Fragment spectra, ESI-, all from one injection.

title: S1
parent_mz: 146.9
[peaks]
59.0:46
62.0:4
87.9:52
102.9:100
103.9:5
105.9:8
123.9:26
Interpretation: Likely inorganic or metal-containing ion. This scan alone may not settle the call. Confidence 0.77. RT 0.0 min. CE 30.

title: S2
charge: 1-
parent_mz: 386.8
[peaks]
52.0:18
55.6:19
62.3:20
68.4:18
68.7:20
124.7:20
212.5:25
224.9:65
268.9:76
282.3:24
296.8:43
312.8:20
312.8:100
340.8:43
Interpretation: Likely inorganic or metal-containing ion. This scan alone may not settle the call. Confidence 0.78. RT 0.1 min. CE 30.

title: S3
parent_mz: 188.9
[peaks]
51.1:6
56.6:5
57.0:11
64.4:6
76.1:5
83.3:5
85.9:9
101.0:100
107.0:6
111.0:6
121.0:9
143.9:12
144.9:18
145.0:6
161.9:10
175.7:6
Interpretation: Likely inorganic or metal-containing ion. This scan alone may not settle the call. Confidence 0.78. RT 0.1 min. CE 30.

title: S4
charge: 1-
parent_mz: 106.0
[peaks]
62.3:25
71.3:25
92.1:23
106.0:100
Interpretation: Composition C5H4N3-; not identified further. This scan alone may not settle the call. RT 0.1 min. CE 30.

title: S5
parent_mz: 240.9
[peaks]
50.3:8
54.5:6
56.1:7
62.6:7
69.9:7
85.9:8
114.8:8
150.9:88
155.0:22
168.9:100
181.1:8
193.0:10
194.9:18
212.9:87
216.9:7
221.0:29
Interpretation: Likely inorganic or metal-containing ion. This scan alone may not settle the call. Confidence 0.78. RT 0.1 min. CE 30.

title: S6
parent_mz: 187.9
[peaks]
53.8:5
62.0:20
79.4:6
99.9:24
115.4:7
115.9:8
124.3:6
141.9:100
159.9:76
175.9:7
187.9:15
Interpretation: Likely inorganic or metal-containing ion. This scan alone may not settle the call. Confidence 0.78. RT 0.3 min. CE 30.

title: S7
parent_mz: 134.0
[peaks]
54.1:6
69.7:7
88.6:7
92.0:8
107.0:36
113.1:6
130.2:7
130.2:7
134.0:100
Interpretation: Tentatively Adenine, Nc1nc[nH]c2ncnc1-2 (C5H5N5, [M-H]-). This scan alone may not settle the call. Confidence 0.67. RT 0.5 min. CE 30.
Possible structures for C5H5N5 [M-H]- (probability): Adenine, Nc1nc[nH]c2ncnc1-2, p=67%; 1H-Pyrazolo[3,4-d]pyrimidin-4-amine, Nc1ncnc2[nH]ncc12, p=4%; something else, p=29%

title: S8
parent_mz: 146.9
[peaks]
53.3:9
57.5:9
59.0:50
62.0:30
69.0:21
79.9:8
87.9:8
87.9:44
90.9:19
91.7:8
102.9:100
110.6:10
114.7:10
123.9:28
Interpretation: Likely inorganic or metal-containing ion. This scan alone may not settle the call. Confidence 0.78. The spectrum may be mixed. RT 0.7 min. CE 30.

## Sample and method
Instrument: Thermo Q Exactive HF hybrid Orbitrap
This injection: run type: pooled QC; chromatography: HILIC; XBridge BEH Amide (100 x 2.1mm,2.5um); material: HEK cells
Dataset: Photoaffinity ligand of Cystic Fibrosis corrector VX-445 identifies SCCPDH as an off-target
Accession: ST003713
